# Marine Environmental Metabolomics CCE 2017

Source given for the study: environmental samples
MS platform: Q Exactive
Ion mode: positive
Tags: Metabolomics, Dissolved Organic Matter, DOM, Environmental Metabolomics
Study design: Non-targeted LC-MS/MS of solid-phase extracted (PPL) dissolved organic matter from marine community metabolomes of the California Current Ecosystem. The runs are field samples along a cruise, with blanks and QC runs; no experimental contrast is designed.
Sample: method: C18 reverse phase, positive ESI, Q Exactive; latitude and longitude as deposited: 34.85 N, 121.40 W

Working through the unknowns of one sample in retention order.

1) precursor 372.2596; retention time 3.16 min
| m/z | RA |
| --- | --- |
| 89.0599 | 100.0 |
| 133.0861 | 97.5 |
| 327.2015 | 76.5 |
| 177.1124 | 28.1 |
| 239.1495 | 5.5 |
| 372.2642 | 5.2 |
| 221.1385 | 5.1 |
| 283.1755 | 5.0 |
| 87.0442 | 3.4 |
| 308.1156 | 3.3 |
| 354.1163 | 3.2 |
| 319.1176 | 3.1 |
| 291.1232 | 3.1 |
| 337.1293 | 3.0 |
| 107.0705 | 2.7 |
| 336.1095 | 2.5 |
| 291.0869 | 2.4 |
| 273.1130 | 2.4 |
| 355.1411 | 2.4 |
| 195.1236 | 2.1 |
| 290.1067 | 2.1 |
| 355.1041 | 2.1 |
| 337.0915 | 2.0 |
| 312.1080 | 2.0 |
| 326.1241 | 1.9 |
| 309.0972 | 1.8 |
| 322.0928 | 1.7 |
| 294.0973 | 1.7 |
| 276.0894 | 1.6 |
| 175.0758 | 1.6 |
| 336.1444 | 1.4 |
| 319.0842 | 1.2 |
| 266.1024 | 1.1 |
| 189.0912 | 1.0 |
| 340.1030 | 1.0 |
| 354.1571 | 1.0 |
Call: Fragments with one fitting formula: 133.0861 C6H13O3+, 89.0599 C4H9O2+. Often a marker: 133.0861 (polyethylene glycol unit), 89.0599 (polyethylene glycol unit); isomers are possible. Formula: undetermined. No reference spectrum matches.

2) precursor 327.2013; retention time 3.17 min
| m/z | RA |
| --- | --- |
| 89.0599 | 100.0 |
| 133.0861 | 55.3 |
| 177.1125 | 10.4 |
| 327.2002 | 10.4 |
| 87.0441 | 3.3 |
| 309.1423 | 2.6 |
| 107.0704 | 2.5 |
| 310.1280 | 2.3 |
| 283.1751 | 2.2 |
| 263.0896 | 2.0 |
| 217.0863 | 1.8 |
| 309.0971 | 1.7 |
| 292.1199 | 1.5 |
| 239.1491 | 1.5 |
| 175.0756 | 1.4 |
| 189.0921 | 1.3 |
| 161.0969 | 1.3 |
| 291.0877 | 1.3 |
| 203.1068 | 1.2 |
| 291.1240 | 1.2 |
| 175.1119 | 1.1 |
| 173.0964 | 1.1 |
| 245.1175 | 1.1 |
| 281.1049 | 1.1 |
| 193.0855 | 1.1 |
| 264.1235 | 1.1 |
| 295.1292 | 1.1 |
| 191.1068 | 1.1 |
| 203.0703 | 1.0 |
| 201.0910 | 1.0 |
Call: Fragments with one fitting formula: 133.0861 C6H13O3+, 89.0599 C4H9O2+. Often a marker: 133.0861 (polyethylene glycol unit), 89.0599 (polyethylene glycol unit); isomers are possible. Formula: undetermined. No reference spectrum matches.

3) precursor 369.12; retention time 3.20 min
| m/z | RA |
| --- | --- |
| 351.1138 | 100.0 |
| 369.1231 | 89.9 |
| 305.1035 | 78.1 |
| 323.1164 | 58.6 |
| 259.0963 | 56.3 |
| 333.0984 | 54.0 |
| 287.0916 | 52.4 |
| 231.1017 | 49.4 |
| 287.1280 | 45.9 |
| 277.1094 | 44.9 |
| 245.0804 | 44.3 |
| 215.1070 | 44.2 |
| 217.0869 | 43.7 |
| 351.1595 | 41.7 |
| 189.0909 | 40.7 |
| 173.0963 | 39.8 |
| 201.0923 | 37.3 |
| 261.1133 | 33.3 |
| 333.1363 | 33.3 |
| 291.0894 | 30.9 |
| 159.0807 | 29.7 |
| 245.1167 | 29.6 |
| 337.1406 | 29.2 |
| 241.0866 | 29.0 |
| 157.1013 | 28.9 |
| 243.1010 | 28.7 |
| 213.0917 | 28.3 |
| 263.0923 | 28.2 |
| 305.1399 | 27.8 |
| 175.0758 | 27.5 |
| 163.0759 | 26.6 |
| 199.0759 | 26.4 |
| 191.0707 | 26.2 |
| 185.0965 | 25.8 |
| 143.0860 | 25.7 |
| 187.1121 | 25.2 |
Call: Fragments with one fitting formula: 157.1013 C12H13+, 143.0860 C11H11+. Formula: undetermined. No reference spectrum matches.

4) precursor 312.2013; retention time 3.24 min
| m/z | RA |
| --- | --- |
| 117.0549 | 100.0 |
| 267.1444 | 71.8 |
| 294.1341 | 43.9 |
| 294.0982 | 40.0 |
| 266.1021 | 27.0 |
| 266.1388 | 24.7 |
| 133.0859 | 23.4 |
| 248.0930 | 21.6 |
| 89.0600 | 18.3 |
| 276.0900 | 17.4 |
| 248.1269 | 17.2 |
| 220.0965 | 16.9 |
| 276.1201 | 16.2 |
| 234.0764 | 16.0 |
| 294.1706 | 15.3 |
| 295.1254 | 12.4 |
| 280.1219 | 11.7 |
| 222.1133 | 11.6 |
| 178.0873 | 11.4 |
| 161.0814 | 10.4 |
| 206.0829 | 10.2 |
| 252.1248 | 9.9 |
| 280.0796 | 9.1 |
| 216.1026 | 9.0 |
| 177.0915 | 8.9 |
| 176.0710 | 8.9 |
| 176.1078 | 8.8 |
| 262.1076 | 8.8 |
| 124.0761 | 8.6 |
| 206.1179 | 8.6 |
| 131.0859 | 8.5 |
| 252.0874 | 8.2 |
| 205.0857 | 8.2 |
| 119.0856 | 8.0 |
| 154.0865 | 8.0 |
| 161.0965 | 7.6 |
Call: Fragments with one fitting formula: 154.0865 C8H12NO2+, 133.0859 C6H13O3+, 124.0761 C7H10NO+, 89.0600 C4H9O2+. Often a marker: 133.0859 (polyethylene glycol unit), 89.0600 (polyethylene glycol unit); isomers are possible. Formula: undetermined. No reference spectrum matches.

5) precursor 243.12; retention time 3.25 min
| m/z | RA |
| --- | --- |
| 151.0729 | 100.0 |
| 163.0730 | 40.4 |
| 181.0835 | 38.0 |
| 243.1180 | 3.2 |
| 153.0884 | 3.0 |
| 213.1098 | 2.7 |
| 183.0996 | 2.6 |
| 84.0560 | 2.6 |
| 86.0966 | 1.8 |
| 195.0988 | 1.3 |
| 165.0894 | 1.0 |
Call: Formula: undetermined. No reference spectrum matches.

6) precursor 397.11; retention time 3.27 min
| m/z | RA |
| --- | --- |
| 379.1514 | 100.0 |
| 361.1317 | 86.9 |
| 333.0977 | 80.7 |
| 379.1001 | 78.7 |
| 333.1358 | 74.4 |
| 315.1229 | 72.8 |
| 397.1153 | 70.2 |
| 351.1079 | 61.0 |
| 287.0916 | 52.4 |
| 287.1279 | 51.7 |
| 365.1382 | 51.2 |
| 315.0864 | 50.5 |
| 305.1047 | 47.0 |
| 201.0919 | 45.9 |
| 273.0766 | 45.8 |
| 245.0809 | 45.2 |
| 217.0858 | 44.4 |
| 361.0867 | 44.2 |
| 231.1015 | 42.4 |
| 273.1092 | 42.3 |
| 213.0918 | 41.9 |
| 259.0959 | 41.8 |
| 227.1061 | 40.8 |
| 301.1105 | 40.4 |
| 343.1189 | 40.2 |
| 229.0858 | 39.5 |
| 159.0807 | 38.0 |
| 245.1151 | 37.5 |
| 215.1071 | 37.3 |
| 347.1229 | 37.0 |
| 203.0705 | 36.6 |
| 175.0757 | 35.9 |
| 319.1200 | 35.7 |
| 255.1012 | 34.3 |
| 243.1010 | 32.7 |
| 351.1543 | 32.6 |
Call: Reads as calcium adduct ion (CaC16H25N2O5S+). Estimated probability 0.73.

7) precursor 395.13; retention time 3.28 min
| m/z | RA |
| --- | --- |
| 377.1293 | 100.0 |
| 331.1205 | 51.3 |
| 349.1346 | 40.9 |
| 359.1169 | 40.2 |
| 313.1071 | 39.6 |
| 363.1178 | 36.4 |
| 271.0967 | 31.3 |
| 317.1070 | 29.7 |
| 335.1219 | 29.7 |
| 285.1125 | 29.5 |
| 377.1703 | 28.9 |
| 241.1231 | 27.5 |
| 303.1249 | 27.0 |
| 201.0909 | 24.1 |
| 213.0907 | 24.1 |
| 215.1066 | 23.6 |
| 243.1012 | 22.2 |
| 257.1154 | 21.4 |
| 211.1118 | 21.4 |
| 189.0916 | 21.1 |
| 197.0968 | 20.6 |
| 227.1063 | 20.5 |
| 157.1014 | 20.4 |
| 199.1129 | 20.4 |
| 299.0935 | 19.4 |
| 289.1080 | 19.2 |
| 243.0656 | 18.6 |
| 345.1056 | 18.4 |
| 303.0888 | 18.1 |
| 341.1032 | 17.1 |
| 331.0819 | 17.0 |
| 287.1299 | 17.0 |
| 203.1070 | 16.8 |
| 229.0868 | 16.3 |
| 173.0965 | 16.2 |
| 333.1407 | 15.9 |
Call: Fragments with one fitting formula: 157.1014 C12H13+. Formula: undetermined. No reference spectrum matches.

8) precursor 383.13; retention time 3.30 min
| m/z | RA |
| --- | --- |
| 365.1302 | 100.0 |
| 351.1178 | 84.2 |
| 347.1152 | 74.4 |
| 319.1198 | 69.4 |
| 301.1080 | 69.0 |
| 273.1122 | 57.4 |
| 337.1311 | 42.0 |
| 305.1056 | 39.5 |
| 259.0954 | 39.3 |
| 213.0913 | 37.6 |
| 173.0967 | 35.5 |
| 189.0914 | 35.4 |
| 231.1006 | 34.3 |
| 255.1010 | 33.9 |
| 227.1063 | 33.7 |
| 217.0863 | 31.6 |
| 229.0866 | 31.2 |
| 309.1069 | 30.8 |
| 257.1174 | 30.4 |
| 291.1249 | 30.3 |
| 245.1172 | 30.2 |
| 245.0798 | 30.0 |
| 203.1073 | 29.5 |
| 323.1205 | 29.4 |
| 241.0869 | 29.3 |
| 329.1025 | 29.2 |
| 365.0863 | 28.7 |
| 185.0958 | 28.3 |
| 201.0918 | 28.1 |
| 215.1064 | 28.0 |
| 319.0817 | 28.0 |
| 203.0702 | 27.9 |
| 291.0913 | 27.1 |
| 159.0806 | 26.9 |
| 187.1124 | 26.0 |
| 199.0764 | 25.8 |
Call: Reads as calcium adduct ion (CaC18H28O4Cl+). Estimated probability 0.62.

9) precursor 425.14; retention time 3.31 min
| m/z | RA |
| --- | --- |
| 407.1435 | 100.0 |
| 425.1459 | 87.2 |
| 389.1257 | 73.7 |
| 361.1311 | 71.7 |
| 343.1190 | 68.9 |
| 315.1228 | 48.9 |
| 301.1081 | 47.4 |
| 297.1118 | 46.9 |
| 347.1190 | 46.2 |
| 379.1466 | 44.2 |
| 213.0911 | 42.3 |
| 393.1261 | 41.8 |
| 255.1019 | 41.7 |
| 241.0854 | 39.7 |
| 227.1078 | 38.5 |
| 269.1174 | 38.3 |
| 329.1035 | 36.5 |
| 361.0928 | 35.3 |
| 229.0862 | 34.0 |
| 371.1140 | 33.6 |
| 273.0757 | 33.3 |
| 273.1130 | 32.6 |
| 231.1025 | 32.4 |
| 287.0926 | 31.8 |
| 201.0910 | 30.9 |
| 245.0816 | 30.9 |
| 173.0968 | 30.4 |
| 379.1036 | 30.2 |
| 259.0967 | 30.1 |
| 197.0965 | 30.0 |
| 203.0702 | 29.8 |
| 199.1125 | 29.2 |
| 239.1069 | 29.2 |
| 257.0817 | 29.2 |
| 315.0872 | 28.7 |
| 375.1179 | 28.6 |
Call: Reads as calcium adduct ion (CaC15H31NO8S+). This scan alone may not settle the call. Estimated probability 0.69.

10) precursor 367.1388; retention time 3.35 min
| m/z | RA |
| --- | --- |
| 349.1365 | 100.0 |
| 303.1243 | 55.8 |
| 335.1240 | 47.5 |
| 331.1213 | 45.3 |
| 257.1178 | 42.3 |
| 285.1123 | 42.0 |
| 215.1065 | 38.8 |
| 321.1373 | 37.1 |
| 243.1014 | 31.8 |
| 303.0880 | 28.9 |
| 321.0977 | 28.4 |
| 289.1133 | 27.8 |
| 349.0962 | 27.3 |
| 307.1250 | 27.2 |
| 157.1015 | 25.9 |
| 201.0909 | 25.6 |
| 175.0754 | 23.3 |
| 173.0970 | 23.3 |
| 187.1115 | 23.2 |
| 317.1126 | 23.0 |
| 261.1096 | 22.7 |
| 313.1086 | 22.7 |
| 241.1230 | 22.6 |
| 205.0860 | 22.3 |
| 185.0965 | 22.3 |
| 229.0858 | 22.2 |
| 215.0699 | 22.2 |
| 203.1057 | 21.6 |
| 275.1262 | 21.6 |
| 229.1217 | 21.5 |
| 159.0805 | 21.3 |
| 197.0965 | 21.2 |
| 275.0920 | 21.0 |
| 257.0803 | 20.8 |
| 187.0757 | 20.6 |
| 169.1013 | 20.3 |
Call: Fragments with one fitting formula: 169.1013 C13H13+, 157.1015 C12H13+. Formula: undetermined. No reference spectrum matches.

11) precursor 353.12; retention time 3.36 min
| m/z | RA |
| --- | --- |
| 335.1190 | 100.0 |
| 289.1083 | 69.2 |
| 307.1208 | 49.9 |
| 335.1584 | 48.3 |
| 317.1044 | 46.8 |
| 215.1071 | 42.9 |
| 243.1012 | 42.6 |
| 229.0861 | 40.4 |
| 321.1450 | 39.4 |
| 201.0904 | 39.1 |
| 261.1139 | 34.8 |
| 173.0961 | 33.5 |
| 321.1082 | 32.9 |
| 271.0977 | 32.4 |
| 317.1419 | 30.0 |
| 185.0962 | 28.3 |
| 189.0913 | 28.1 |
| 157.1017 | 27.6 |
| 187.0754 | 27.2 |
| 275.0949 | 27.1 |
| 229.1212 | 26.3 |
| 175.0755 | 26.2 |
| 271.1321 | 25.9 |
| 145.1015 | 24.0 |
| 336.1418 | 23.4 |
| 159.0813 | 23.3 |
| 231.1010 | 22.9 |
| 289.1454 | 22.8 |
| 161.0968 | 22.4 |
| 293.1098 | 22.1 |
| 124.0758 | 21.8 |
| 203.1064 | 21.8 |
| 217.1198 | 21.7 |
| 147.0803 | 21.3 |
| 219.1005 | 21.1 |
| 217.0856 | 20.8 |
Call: Reads as calcium adduct ion (CaC15H25N2O3S+). Estimated probability 0.66.

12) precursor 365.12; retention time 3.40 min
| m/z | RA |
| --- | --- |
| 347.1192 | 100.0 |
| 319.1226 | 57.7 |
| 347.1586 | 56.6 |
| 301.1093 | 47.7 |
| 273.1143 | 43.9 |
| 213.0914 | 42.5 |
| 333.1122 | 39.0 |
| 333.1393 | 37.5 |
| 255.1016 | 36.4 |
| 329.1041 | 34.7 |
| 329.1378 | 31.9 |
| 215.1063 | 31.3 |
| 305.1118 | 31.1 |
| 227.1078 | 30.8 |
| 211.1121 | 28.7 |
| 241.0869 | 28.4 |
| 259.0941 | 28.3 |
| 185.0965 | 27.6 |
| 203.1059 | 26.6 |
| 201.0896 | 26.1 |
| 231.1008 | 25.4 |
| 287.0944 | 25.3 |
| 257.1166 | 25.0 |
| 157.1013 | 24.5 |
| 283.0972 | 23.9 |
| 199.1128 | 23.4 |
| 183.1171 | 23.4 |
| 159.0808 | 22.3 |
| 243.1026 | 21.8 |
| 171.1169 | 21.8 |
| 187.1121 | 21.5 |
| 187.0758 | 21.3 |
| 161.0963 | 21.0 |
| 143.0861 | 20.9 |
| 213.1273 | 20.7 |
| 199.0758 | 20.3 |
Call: Reads as calcium adduct ion (CaC16H25N2O3S+). Estimated probability 0.71.

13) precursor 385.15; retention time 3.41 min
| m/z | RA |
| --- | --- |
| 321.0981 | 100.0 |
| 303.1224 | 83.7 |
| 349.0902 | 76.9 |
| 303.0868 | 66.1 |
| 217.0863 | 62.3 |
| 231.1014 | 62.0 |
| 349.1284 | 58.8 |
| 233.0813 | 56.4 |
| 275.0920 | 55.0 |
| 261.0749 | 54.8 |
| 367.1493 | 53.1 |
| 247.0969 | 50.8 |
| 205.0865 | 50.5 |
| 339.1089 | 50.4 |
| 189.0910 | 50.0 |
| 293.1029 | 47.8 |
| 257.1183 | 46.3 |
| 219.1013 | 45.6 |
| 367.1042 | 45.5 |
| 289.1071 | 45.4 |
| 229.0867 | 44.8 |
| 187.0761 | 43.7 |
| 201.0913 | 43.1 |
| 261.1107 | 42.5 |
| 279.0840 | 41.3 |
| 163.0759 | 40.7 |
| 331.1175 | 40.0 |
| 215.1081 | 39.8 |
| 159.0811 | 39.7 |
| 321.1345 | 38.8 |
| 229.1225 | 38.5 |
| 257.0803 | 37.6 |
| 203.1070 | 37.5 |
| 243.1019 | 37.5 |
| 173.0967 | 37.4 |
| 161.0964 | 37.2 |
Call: Reads as calcium adduct ion (CaC12H29N2O9+). Estimated probability 0.66.

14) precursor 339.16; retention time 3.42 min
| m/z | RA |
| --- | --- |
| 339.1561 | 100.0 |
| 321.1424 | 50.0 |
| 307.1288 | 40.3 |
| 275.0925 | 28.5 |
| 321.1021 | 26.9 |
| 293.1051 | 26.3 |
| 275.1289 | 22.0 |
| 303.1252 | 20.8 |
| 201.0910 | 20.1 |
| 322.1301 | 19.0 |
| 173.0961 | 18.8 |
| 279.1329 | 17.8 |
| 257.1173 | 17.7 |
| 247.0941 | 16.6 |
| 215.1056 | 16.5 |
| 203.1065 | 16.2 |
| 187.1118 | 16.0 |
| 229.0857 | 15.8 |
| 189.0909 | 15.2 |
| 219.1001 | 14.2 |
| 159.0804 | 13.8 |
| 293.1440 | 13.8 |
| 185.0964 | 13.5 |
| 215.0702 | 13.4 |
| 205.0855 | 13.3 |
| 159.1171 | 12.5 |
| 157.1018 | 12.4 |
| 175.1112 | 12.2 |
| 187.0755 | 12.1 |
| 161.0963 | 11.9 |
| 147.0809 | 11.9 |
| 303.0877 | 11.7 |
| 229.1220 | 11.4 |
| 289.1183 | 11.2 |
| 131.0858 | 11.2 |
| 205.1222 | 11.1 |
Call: Reads as calcium adduct ion (CaC18H28O2Na+). Estimated probability 0.55.

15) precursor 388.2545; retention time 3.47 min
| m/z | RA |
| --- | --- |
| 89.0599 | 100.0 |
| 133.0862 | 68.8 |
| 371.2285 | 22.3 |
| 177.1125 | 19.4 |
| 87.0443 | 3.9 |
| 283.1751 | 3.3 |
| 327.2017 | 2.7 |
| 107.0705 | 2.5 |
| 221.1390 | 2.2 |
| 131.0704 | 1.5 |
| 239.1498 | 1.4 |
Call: Fragments with one fitting formula: 133.0862 C6H13O3+, 89.0599 C4H9O2+. Often a marker: 133.0862 (polyethylene glycol unit), 89.0599 (polyethylene glycol unit); isomers are possible. Formula: undetermined. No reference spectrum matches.

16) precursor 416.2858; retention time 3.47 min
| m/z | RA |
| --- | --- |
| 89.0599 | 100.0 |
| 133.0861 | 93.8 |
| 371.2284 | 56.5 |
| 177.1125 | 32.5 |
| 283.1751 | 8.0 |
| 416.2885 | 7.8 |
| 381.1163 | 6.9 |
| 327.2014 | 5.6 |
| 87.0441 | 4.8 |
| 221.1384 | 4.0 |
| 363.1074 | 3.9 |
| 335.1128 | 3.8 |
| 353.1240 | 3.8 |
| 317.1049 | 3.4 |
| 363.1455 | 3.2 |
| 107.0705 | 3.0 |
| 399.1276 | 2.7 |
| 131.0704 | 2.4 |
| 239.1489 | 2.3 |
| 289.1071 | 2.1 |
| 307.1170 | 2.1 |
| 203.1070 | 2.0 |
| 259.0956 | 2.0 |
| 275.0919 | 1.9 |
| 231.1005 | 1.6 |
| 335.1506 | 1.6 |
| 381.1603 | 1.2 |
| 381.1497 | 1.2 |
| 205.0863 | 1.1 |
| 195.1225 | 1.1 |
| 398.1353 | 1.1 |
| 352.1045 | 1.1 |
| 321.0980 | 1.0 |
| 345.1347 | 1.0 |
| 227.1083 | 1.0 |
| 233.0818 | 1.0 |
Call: Fragments with one fitting formula: 133.0861 C6H13O3+, 89.0599 C4H9O2+. Often a marker: 133.0861 (polyethylene glycol unit), 89.0599 (polyethylene glycol unit); isomers are possible. Formula: undetermined. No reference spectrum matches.
